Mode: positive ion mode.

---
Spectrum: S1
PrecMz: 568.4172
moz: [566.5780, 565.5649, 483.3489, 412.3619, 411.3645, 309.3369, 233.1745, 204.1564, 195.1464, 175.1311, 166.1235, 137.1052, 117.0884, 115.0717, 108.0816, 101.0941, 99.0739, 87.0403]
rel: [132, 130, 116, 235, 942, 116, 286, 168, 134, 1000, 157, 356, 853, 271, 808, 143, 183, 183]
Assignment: Low-mass fragments fit 166.1235 C10H16NO+, 108.0816 C7H10N+. Observed at 6.7 min.

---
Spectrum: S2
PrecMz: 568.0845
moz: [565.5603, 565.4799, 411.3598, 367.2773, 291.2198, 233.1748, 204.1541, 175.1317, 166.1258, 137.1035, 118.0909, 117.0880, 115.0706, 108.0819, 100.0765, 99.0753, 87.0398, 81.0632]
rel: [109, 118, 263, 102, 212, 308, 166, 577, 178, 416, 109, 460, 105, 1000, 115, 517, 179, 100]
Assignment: Low-mass fragments fit 108.0819 C7H10N+. Observed at 6.8 min.

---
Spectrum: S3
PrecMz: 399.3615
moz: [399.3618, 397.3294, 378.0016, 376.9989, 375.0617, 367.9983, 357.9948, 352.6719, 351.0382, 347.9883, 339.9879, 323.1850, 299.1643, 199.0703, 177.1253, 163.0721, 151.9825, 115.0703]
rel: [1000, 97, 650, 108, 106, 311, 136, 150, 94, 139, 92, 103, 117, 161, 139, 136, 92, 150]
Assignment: Best ion formula, uncertain: C28H47O+. A better scan would help confirm this. Much of the strong signal is not assigned to this ion. Observed at 7.0 min.

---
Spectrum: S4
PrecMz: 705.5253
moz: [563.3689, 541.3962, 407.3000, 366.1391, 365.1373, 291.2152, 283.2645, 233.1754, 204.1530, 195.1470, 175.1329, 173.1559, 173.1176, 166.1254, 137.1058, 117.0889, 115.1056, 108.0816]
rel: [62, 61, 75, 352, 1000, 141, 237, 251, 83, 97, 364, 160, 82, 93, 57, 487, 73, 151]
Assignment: Low-mass fragments fit 108.0816 C7H10N+. Observed at 7.0 min.

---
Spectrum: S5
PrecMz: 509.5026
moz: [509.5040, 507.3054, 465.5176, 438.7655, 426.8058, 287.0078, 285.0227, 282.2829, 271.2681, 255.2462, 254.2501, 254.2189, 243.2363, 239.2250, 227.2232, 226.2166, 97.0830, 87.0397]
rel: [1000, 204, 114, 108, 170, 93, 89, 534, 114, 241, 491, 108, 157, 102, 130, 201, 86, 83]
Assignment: The ion is C32H65N2O2+. A better scan would help confirm this. Observed at 7.0 min.

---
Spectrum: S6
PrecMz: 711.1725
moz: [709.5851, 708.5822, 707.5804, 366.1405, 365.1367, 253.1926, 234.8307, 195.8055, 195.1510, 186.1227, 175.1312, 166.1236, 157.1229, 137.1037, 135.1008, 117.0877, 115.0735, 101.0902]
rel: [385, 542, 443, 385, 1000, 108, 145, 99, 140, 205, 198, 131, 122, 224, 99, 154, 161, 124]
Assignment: Low-mass fragments fit 166.1236 C10H16NO+, 157.1229 C9H17O2+, 135.1008 C6H15O3+. Observed at 7.1 min.

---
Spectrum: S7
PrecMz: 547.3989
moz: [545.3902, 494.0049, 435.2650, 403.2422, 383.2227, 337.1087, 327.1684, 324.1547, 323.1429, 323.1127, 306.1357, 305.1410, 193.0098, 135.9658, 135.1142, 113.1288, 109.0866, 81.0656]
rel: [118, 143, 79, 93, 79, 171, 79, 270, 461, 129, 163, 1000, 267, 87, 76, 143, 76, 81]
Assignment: The ion is C33H55O6+. Much of the strong signal is not assigned to this ion. Observed at 7.2 min.

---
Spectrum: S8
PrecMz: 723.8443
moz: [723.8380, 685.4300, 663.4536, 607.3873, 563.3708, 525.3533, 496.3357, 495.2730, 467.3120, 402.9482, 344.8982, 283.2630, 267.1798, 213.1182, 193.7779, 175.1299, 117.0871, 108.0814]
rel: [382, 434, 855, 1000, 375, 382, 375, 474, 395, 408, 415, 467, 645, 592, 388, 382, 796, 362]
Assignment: Low-mass fragments fit 108.0814 C7H10N+. Observed at 7.2 min.

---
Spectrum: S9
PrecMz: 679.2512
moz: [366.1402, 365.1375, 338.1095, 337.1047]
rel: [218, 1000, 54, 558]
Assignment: Tentative formulas, best first: C33H44O13P+ (score 0.10, explains 82%). Observed at 7.3 min.

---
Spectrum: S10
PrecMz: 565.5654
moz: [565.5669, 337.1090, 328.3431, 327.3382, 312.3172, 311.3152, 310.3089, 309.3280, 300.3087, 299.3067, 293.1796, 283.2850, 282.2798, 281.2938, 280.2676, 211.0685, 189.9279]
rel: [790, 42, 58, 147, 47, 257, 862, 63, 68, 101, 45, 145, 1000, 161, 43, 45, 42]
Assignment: [M+H]+ of C36H72N2O2; probably N-[2-(hexadecanoylamino)ethyl]octadecanamide, CCCCCCCCCCCCCCCCCC(=O)NCCNC(=O)CCCCCCCCCCCCCCC or a near isomer. Estimated probability 0.70. Observed at 7.4 min.
Structure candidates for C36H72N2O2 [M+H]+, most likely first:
- N-[2-(hexadecanoylamino)ethyl]octadecanamide, CCCCCCCCCCCCCCCCCC(=O)NCCNC(=O)CCCCCCCCCCCCCCC, p=70%
- not listed, p=30%
Fragment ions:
- 565.5669 = precursor
- 327.3382 = C20H43N2O+
- 310.3089 = C20H40NO+
- 309.3280 = C20H41N2+
- 299.3067 = C18H39N2O+
- 282.2798 = C18H36NO+
- 281.2938 = C18H37N2+

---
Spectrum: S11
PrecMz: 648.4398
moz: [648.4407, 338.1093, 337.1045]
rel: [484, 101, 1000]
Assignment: Tentative formulas, best first: C37H63NO6P+ (score 0.10, explains 76%). Observed at 7.4 min.

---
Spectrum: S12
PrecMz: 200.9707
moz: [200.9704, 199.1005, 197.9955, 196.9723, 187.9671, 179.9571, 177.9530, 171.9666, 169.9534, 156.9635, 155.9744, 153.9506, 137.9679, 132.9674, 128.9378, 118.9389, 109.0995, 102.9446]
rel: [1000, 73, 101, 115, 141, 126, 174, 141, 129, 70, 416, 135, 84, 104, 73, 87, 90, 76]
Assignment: Reads as inorganic or metal-containing ion. A better scan would help confirm this. Estimated probability 0.77. Observed at 7.4 min.

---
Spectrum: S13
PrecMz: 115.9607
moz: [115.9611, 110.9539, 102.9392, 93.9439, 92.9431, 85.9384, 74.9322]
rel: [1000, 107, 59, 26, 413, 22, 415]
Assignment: Reads as inorganic or metal-containing ion. Estimated probability 0.80. Observed at 7.5 min.

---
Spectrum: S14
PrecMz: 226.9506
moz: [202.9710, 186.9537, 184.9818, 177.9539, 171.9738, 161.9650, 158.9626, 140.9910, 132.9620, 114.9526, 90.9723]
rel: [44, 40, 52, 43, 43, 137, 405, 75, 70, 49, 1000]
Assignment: Reads as inorganic or metal-containing ion. Estimated probability 0.80. Observed at 7.5 min.

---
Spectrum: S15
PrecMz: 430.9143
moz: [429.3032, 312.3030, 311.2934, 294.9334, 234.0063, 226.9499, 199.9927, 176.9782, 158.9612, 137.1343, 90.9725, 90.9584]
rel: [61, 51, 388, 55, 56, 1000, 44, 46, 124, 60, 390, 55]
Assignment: Reads as inorganic or metal-containing ion. Estimated probability 0.80. Observed at 7.5 min.

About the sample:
Sample origin: Homo sapiens
Acquired on: maXis
Study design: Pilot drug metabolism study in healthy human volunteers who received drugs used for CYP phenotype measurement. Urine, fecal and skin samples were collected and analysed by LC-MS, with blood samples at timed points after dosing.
Sample: clinical group: healthy; material: skin
Data set: DrugMetabolism
Tags: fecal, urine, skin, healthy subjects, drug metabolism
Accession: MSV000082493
